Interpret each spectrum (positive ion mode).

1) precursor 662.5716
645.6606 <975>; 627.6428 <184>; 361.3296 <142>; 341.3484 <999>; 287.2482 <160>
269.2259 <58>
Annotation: Composition C41H76NO5+; not identified further. This scan alone may not settle the call. Much of the strong signal is not assigned to this ion. tR 3684 s.

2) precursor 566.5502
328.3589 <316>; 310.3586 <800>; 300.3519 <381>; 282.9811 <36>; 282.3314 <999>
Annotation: Composition C36H72NO3+; not identified further. This scan alone may not settle the call. Much of the strong signal is not assigned to this ion. tR 3682 s.

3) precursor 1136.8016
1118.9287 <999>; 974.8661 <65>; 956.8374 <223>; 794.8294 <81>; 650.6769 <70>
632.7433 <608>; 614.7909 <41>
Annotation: Best ion formula, uncertain: C60H114NO18+. This ion alone may not settle the call. Much of the strong signal is not assigned to this ion. tR 3671 s.

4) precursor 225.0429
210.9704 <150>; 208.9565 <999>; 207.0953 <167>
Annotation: Reads as inorganic or metal-containing ion. tR 3691 s.

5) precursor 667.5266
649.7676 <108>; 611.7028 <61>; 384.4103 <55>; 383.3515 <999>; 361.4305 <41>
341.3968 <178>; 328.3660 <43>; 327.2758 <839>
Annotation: Composition C41H72NaO5+; not identified further. This ion alone may not settle the call. tR 3688 s.

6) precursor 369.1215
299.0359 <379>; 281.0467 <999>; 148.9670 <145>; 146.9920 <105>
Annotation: Reads as siloxane background ion. This scan alone may not settle the call. tR 3696 s.

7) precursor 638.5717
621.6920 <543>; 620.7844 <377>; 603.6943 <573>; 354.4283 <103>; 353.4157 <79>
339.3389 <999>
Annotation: Best ion formula, uncertain: C39H76NO5+. This scan alone may not settle the call. Much of the strong signal is not assigned to this ion. tR 3674 s.

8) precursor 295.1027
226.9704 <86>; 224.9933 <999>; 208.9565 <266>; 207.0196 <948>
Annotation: Reads as siloxane background ion. This scan alone may not settle the call. tR 3695 s.

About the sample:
Organism or sample type: Homo sapiens
Mass spectrometer: LTQ Orbitrap Velos
Study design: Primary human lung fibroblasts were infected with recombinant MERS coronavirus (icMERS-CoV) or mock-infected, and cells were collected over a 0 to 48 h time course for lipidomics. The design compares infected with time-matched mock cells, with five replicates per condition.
Sample: material: primary lung fibroblasts; treatment: icMERS-CoV infection; time: 12 h; method: lipidomics LC-MS/MS, positive mode, HSS T3, LTQ Orbitrap Velos
Study: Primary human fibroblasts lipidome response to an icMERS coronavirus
